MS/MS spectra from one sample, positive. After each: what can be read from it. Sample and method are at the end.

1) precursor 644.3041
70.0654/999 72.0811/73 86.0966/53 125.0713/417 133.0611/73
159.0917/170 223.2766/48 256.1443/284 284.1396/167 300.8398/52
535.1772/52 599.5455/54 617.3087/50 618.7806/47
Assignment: Likely formula C30H41N7O9 ([M+H]+, ion C30H42N7O9+). It comes off at 3.8 min.
Candidates for C30H41N7O9 [M+H]+, with the chance of each: CC(C)C(NC(=O)C(CCC(N)=O)NC(=O)C(CC(=O)O)NC(=O)C(Cc1c[nH]c2ccccc12)NC(=O)C1CCCN1)C(=O)O (in silico) 0.19 | something else 0.81

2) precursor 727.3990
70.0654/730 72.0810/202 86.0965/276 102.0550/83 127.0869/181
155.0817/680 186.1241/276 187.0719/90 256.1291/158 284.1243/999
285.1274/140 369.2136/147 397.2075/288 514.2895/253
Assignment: Best ion formula, uncertain: C32H55N8O11+. It comes off at 3.9 min.

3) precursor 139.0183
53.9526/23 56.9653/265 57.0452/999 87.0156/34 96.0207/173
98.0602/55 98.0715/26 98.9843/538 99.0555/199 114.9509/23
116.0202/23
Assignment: Small ions: 57.0452 C2H5N2+. No confident formula. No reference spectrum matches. It comes off at 3.8 min.

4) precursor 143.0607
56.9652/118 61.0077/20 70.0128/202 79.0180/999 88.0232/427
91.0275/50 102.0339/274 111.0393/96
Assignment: Small ions: 102.0339 C7H4N+. No confident formula. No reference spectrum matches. It comes off at 3.7 min.

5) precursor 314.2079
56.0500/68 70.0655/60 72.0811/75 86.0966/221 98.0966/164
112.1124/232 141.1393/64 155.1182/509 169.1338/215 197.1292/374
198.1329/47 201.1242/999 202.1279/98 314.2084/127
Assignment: Likely formula C15H27N3O4 ([M+H]+, ion C15H28N3O4+). Class: Carboxylic acids and derivatives. It comes off at 3.6 min.

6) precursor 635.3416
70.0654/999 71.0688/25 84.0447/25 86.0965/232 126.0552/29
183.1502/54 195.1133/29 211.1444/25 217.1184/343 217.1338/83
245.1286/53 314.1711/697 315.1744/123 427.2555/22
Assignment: Best ion formula, uncertain: C30H47N6O9+. It comes off at 3.8 min.

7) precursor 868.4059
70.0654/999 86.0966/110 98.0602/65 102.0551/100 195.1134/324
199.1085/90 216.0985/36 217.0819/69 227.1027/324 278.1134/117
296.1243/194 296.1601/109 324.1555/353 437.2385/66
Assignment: Likely formula C37H57N9O15 ([M+H]+, ion C37H58N9O15+). It comes off at 3.7 min.

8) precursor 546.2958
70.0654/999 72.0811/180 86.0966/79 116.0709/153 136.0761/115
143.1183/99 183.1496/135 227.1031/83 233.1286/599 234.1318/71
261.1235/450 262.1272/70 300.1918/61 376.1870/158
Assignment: Small ions: 143.1183 C7H15N2O+, 136.0761 C8H10NO+, 116.0709 C5H10NO2+, 86.0966 C5H12N+, 72.0811 C4H10N+, 70.0654 C4H8N+. No confident formula. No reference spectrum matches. It comes off at 3.6 min.

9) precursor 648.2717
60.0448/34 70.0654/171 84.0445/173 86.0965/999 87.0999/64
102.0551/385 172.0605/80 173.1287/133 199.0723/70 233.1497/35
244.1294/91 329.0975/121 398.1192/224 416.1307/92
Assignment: Likely formula C26H41N5O14 ([M+H]+, ion C26H42N5O14+). It comes off at 3.7 min.

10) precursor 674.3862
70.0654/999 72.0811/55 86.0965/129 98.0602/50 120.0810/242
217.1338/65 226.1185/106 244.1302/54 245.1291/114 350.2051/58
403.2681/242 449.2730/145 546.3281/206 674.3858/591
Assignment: Likely formula C31H53N7O8 ([M+Na]+, ion C31H53N7NaO8+). A better scan would help confirm this. It comes off at 3.7 min.

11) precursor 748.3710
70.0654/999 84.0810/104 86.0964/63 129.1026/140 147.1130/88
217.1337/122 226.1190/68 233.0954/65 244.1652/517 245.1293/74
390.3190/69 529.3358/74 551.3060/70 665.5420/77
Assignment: [M+H]+ of C35H53N7O9S; probably CSCCC(NC(=O)C(N)CCC(=O)O)C(=O)N1CCCC1C(=O)NC(Cc1ccccc1)C(=O)N1CCCC1C(=O)NC(CCCCN)C(=O)O or a near isomer. A better scan would help confirm this. It comes off at 3.7 min.
Candidates for C35H53N7O9S [M+H]+, with the chance of each: CSCCC(NC(=O)C(N)CCC(=O)O)C(=O)N1CCCC1C(=O)NC(Cc1ccccc1)C(=O)N1CCCC1C(=O)NC(CCCCN)C(=O)O 0.73 | something else 0.27

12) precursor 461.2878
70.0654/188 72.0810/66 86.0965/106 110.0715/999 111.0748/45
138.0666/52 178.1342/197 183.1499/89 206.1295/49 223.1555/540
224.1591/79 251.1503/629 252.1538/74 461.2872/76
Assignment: Small ions: 138.0666 C6H8N3O+, 110.0715 C5H8N3+, 86.0965 C5H12N+, 72.0810 C4H10N+, 70.0654 C4H8N+. Formula candidates: C23H37N6O4+, score 0.17. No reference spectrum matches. It comes off at 3.9 min.

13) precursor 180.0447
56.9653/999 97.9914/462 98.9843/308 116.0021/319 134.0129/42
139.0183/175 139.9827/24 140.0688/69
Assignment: Probably not a sample metabolite as such: calcium adduct ion, CaC6H10N3O+. It comes off at 3.6 min.

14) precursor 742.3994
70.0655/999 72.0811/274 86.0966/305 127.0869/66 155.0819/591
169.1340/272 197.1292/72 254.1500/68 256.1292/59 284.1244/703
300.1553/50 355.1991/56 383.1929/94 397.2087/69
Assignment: [M+H]+ of C33H55N7O12; a weak lead is CCC(C)C(NC(=O)C(CCC(=O)O)NC(=O)CNC(=O)C1CCCN1C(=O)C(N)C(C)C)C(=O)NC(C(=O)NC(CCC(=O)O)C(=O)O)C(C)C or something close to it. It comes off at 3.6 min.
Candidates for C33H55N7O12 [M+H]+, with the chance of each: CCC(C)C(NC(=O)C(CCC(=O)O)NC(=O)CNC(=O)C1CCCN1C(=O)C(N)C(C)C)C(=O)NC(C(=O)NC(CCC(=O)O)C(=O)O)C(C)C 0.43 | CC(C)CC(NC(=O)C(CCC(=O)O)NC(=O)CNC(=O)C1CCCN1C(=O)C(N)C(C)C)C(=O)NC(C(=O)NC(CCC(=O)O)C(=O)O)C(C)C (in silico) 0.03 | something else 0.54

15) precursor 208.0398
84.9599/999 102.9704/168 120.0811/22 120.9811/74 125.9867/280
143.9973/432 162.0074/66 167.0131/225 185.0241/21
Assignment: Probably not a sample metabolite as such: calcium adduct ion, CaC7H10N3O2+. It comes off at 3.9 min.

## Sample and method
Species: Staphylococcus aureus
MS platform: Q Exactive
Preparation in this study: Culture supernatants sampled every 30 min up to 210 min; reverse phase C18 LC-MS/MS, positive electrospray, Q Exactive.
Time: 210 min
Medium: cation-adjusted Mueller-Hinton broth
Method: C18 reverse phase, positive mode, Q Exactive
Material: culture supernatant
Title: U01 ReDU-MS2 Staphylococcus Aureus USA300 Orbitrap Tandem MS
Keywords: RPMI, CA-MHB, Exo-metabolomics
